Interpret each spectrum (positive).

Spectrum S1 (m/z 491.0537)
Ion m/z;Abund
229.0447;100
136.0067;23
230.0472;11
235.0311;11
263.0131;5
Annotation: Formula candidates: C12H21N4O13P2+, score 0.12. Retention 2.5 min.

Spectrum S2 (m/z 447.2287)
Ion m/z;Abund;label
447.2281;100;C19H35N4O6S+ precursor
316.1880;64;
342.1866;42;
86.0893;34;
229.0995;34;
104.0469;24;
211.1430;22;C11H19N2O2+
183.1474;22;C10H19N2O+
201.1051;20;C9H17N2OS+
147.0728;20;
Annotation: Ion formula probably C19H35N4O6S+. Retention 2.1 min.

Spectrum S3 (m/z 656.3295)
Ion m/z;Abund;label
656.3284;100;C28H46N7O11+ precursor
116.0659;20;
157.0938;19;
185.0925;15;C8H13N2O3+
524.2705;13;C24H38N5O8+
328.2256;12;
185.1648;11;C10H21N2O+
133.0562;10;
86.0889;10;
213.1598;9;C11H21N2O2+
Annotation: Ion formula probably C28H46N7O11+. This scan alone may not settle the call. Retention 2.0 min.
Structure candidates for C28H45N7O11 [M+H]+, most likely first: 10% CCC(C)C(NC(=O)C(CCC(=O)O)NC(=O)C1CCCN1C(=O)C1CCCN1C(=O)C(N)CO)C(=O)NC(CC(N)=O)C(=O)O | 90% not listed

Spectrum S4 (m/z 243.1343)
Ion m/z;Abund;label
197.1281;100;C10H17N2O2+ loss of CH2O2
86.0893;83;
225.1222;67;C11H17N2O3+ loss of H2O
84.0375;31;
120.0777;15;
130.0456;12;
226.1280;9;
198.1258;8;
Annotation: Likely formula C11H18N2O4 ([M+H]+, ion C11H19N2O4+). Retention 2.0 min.

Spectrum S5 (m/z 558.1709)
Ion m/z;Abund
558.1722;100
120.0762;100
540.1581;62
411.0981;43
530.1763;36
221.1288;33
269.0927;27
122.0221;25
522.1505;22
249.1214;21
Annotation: Losses from the precursor: H2O to 540.1581, CO to 530.1763, 2 H2O to 522.1505. Formula candidates: C26H28N3O11+, score 0.36. Retention 2.1 min.

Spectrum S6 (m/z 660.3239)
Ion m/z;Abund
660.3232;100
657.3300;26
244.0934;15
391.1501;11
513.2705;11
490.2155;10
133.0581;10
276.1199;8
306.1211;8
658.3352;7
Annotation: Likely formula C27H45N7O12 ([M+H]+, ion C27H46N7O12+). Class: Polypeptides. Retention 2.0 min.

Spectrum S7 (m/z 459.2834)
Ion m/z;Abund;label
247.1285;100;C10H19N2O5+
213.1586;58;C11H21N2O2+
185.1632;44;C10H21N2O+
86.0893;41;
312.2292;23;
148.0566;13;
459.2802;13;C21H39N4O7+ precursor
215.1369;11;C10H19N2O3+
120.0758;7;C3H10N3O2+
248.1329;6;
Annotation: Ion formula probably C21H39N4O7+. Retention 2.0 min.

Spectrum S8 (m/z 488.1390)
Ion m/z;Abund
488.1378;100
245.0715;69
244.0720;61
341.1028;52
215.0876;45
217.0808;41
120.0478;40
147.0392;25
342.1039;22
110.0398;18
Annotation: No confident match or formula. Retention 2.1 min.

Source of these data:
Source given for the study: Homo sapiens
Instrument: maXis
Preparation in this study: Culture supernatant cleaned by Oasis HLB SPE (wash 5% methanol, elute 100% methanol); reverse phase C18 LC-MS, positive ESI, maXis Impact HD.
Sample metadata: method: C18 reverse phase, positive ESI, maXis Impact HD; strain: Staphylococcus epidermidis NIHLM067; extract: SPE, 100% methanol elution; medium: tryptic soy broth; material: culture supernatant; setting: aerobic
Title: HMP cultures full set
